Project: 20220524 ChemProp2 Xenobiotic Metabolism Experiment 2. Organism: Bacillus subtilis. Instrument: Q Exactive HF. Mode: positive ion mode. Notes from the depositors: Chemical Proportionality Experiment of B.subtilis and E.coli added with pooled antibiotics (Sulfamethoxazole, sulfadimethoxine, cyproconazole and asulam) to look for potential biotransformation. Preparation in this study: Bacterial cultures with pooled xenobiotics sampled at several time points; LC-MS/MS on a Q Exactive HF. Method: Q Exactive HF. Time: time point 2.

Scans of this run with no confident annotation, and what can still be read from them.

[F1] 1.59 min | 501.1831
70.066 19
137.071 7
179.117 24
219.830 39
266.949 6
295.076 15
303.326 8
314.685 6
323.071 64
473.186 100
Fragments with one fitting formula: 137.071 C7H9N2O+, 70.066 C4H8N+. Often a marker: 70.066 (proline immonium); isomers are possible.

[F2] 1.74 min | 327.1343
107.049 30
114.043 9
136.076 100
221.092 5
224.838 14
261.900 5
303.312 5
[M+H]+ of C18H18N2O4; probably O=C1NC(Cc2ccc(O)cc2)C(=O)NC1Cc1ccc(O)cc1 or a near isomer.
Annotated peaks: 107.049 C7H7O+ | 136.076 C8H10NO+ | 221.092 C11H13N2O3+
Ranked candidates for C18H18N2O4 [M+H]+: O=C1NC(Cc2ccc(O)cc2)C(=O)NC1Cc1ccc(O)cc1: 79% | something else: 21%

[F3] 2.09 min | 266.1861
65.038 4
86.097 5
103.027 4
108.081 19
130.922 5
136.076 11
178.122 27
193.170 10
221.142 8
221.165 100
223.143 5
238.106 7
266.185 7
Best ion formula, uncertain: C14H24N3O2+.
Annotated peaks: 86.097 C5H12N+ | 108.081 C7H10N+ | 136.076 C8H10NO+ | 178.122 C11H16NO+ loss of C3H8N2O | 193.170 C12H21N2+ loss of C2H3NO2 | 221.165 C13H21N2O+ loss of CH3NO | 266.185 C14H24N3O2+ precursor

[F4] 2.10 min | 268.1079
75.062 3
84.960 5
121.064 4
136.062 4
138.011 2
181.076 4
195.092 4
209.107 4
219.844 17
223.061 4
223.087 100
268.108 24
Neutral losses: CH3NO to 223.087. Tentative formulas, best first: C15H14N3O2+ 0.27.

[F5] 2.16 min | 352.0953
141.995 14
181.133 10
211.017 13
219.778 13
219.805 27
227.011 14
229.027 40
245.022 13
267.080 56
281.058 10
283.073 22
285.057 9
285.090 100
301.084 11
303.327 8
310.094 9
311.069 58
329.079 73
Likely iron adduct ion: FeC14H22N3O4+. A better scan would help confirm this.

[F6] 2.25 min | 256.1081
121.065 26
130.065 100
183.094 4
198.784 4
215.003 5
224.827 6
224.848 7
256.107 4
Best ion formula, uncertain: C14H14N3O2+.
Annotated peaks: 121.065 C8H9O+ | 130.065 C9H8N+ | 256.107 C14H14N3O2+ precursor

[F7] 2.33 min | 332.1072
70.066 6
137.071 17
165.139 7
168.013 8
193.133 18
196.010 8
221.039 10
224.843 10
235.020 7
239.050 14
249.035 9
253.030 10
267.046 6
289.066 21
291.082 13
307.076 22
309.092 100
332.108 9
Fragments with one fitting formula: 137.071 C7H9N2O+, 70.066 C4H8N+.

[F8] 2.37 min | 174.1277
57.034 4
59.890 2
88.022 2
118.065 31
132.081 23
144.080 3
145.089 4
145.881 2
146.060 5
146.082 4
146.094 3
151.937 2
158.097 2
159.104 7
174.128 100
Likely 2,2,4-Trimethyl-1,2-dihydroquinoline, CC1=CC(C)(C)Nc2ccccc21 (C12H15N, [M+H]+).
Annotated peaks: 118.065 C8H8N+ loss of C4H8 | 132.081 C9H10N+ loss of C3H6 | 144.080 C10H10N+ loss of C2H6 | 145.089 C10H11N+• | 158.097 C11H12N+ loss of CH4 | 159.104 C11H13N+• | 174.128 C12H16N+ precursor
Ranked candidates for C12H15N [M+H]+: 2,2,4-Trimethyl-1,2-dihydroquinoline, CC1=CC(C)(C)Nc2ccccc21: 76% | something else: 24%

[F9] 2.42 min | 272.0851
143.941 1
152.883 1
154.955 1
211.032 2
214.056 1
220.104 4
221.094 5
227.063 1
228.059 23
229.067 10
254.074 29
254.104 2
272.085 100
Ion C14H14N3OS+, likely [M+H]+ of C14H13N3OS; structure open.
Annotated peaks: 211.032 C12H7N2S+ loss of C2H7NO | 221.094 C14H11N3+• | 228.059 C12H10N3S+ loss of C2H4O | 229.067 C12H11N3S+• | 254.074 C14H12N3S+ loss of H2O | 272.085 C14H14N3OS+ precursor

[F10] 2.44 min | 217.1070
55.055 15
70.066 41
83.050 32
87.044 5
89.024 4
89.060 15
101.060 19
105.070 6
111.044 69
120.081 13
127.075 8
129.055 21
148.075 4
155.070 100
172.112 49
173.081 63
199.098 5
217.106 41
Neutral losses: C6H10O5 to 55.055. Fragments with one fitting formula: 173.081 C8H13O4+, 155.070 C8H11O3+, 129.055 C6H9O3+, 127.075 C7H11O2+, 120.081 C8H10N+, 111.044 C6H7O2+, 101.060 C5H9O2+, 89.060 C4H9O2+.

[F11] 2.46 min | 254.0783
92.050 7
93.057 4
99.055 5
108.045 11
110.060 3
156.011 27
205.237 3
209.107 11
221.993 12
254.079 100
Composition C13H13NNaO3+; not identified further. This ion alone may not settle the call.

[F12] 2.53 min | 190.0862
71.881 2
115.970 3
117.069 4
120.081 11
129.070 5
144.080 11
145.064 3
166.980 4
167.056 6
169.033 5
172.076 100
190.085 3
Ion C11H12NO2+, likely [M+H]+ of C11H11NO2; structure open.
Annotated peaks: 120.081 C8H10N+ loss of C3H2O2 | 129.070 C10H9+ loss of CH3NO2 | 144.080 C10H10N+ loss of CH2O2 | 172.076 C11H10NO+ loss of H2O | 190.085 C11H12NO2+ precursor

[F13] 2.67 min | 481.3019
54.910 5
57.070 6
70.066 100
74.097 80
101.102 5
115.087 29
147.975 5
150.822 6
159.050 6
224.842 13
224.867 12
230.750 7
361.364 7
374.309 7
Fragments with one fitting formula: 115.087 C5H11N2O+, 74.097 C4H12N+, 70.066 C4H8N+. Often a marker: 70.066 (proline immonium); isomers are possible.

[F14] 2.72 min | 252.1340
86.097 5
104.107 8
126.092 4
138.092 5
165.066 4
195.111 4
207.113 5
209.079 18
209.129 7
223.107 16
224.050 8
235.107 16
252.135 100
Ion C12H18N3O3+, likely [M+H]+ of C12H17N3O3; structure open.
Annotated peaks: 86.097 C5H12N+ | 104.107 C5H14NO+ | 138.092 C8H12NO+ | 165.066 C8H9N2O2+ loss of C4H9NO | 207.113 C11H15N2O2+ loss of CH3NO | 209.079 C9H11N3O3+• | 209.129 C11H17N2O2+ loss of HNCO | 235.107 C12H15N2O3+ loss of NH3 | 252.135 C12H18N3O3+ precursor

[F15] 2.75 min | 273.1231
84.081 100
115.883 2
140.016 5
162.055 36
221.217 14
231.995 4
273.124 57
Ion C15H17N2O3+, likely [M+H]+ of C15H16N2O3; structure open. A better scan would help confirm this.
Annotated peaks: 84.081 C5H10N+ | 162.055 C9H8NO2+ | 273.124 C15H17N2O3+ precursor
Ranked candidates for C15H16N2O3 [M+H]+: N-(2-oxochromen-6-yl)piperidine-2-carboxamide, O=C(Nc1ccc2oc(=O)ccc2c1)C1CCCCN1: 12% | 1-amino-N-(2-oxochromen-6-yl)cyclopentane-1-carboxamide, NC1(C(=O)Nc2ccc3oc(=O)ccc3c2)CCCC1: 3% | something else: 85%

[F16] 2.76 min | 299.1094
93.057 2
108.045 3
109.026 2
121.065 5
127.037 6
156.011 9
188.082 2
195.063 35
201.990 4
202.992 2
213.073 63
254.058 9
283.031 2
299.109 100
Tentatively 3R-[3R-(3R-Hydroxybutyryloxy)-butyryloxy)buteric acid, CC(O)CC(=O)OC(C)CC(=O)OC(C)CC(=O)O (C12H20O7, [M+Na]+).
Annotated peaks: 121.065 C8H9O+ | 127.037 C4H8NaO3+ | 195.063 C8H12NaO4+ | 213.073 C8H14NaO5+ loss of C4H6O2 | 299.109 C12H20NaO7+ precursor
Ranked candidates for C12H20O7 [M+Na]+: 3R-[3R-(3R-Hydroxybutyryloxy)-butyryloxy)buteric acid, CC(O)CC(=O)OC(C)CC(=O)OC(C)CC(=O)O: 69% | something else: 31%

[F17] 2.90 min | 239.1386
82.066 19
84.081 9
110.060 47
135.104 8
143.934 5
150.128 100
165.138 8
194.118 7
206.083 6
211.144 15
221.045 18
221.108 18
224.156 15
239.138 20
Best ion formula, uncertain: C12H19N2O3+.
Annotated peaks: 82.066 C5H8N+ | 84.081 C5H10N+ | 110.060 C6H8NO+ | 150.128 C10H16N+ loss of C2H3NO3 | 165.138 C10H17N2+ loss of C2H2O3 | 194.118 C11H16NO2+ loss of CH3NO | 211.144 C11H19N2O2+ loss of CO | 239.138 C12H19N2O3+ precursor

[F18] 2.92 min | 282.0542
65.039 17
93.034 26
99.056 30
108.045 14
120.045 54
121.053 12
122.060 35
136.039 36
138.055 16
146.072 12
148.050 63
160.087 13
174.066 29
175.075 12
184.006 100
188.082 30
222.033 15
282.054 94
Likely N-[4-[(5-methyl-1,2-oxazol-3-yl)sulfamoyl]phenyl]formamide, Cc1cc(NS(=O)(=O)c2ccc(NC=O)cc2)no1 (C11H11N3O4S, [M+H]+).
Annotated peaks: 65.039 C5H5+ | 93.034 C6H5O+ | 99.056 C4H7N2O+ (*Nc1cc(C)on1) | 108.045 C6H6NO+ | 120.045 C7H6NO+ (*c1ccc(NC=O)cc1) | 121.053 C7H7NO+• | 122.060 C7H8NO+ (*c1ccc(NC=O)cc1) | 136.039 C7H6NO2+ | 138.055 C7H8NO2+ | 146.072 C8H8N3+ | 148.050 C7H6N3O+ | 160.087 C9H10N3+ | 174.066 C9H8N3O+ | 175.075 C9H9N3O+• | 184.006 C7H6NO3S+ (*S(=O)(=O)c1ccc(NC=O)cc1) | 188.082 C10H10N3O+ loss of CH2O3S | 222.033 C9H8N3O2S+ loss of C2H4O2 | 282.054 C11H12N3O4S+ precursor
Ranked candidates for C11H11N3O4S [M+H]+: N-[4-[(5-methyl-1,2-oxazol-3-yl)sulfamoyl]phenyl]formamide, Cc1cc(NS(=O)(=O)c2ccc(NC=O)cc2)no1: 75% | something else: 25%

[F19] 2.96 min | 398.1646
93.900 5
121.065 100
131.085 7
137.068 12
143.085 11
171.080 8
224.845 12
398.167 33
Fragments with one fitting formula: 143.085 C11H11+, 131.085 C10H11+, 121.065 C8H9O+. Tentative formulas, best first: C15H28NO11+ 0.19.

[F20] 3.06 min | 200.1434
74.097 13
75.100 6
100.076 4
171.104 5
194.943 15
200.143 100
Best ion formula, uncertain: C14H18N+. Possibly formed in the source.

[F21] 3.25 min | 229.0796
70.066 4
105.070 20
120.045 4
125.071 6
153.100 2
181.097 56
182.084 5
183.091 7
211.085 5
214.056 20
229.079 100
Best ion formula, uncertain: C13H13N2S+. This spectrum alone may not be enough to confirm it.

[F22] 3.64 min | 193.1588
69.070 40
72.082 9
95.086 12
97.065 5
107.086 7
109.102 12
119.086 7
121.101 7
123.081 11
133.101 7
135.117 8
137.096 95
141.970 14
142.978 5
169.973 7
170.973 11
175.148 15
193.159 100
Tentatively Ionone, CC(=O)C=CC1C(C)=CCCC1(C)C (C13H20O, [M+H]+).
Annotated peaks: 69.070 C5H9+ | 95.086 C7H11+ loss of C6H10O | 97.065 C6H9O+ loss of C7H12 | 107.086 C8H11+ loss of C5H10O | 109.102 C8H13+ loss of C5H8O | 119.086 C9H11+ loss of C4H10O | 121.101 C9H13+ loss of C4H8O | 123.081 C8H11O+ loss of C5H10 | 133.101 C10H13+ loss of C3H8O | 135.117 C10H15+ loss of C3H6O | 137.096 C9H13O+ loss of C4H8 | 175.148 C13H19+ loss of H2O | 193.159 C13H21O+ precursor
Ranked candidates for C13H20O [M+H]+: Ionone, CC(=O)C=CC1C(C)=CCCC1(C)C: 54% | Cycloionone, CC1=CC=C2C(C)(C)CCCC2(C)O1: 6% | something else: 40%

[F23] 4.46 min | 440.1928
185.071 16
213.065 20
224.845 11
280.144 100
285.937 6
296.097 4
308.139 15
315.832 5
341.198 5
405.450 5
Best ion formula, uncertain: C22H26N5O5+.
Annotated peaks: 185.071 C11H9N2O+ | 213.065 C12H9N2O2+ | 280.144 C17H18N3O+ | 308.139 C18H18N3O2+ | 341.198 C19H25N4O2+ loss of C3HNO3

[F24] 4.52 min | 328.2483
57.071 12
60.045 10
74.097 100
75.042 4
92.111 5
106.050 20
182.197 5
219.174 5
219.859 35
A weak lead: FA 15:1 amide of serine, C18H33NO4, [M+H]+.
Annotated peaks: 57.071 C4H9+ | 60.045 C2H6NO+ | 74.097 C4H12N+ | 106.050 C3H8NO3+ | 219.174 C15H23O+

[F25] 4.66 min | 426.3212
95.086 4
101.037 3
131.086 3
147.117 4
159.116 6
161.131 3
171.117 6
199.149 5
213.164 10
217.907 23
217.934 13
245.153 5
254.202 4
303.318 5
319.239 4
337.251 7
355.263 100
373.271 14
Tentatively cholic acid, CC(CCC(=O)O)C1CCC2C3C(O)CC4CC(O)CCC4(C)C3CC(O)C12C (C24H40O5, [M+NH4]+).
Annotated peaks: 95.086 C7H11+ | 159.116 C12H15+ | 171.117 C13H15+ | 199.149 C15H19+ | 213.164 C16H21+ | 355.263 C24H35O2+ loss of H9NO3
Ranked candidates for C24H40O5 [M+NH4]+: cholic acid, CC(CCC(=O)O)C1CCC2C3C(O)CC4CC(O)CCC4(C)C3CC(O)C12C: 61% | avicholic acid, CC(CCC(=O)O)C1C(O)CC2C3C(O)CC4CC(O)CCC4(C)C3CCC21C: 4% | something else: 35%
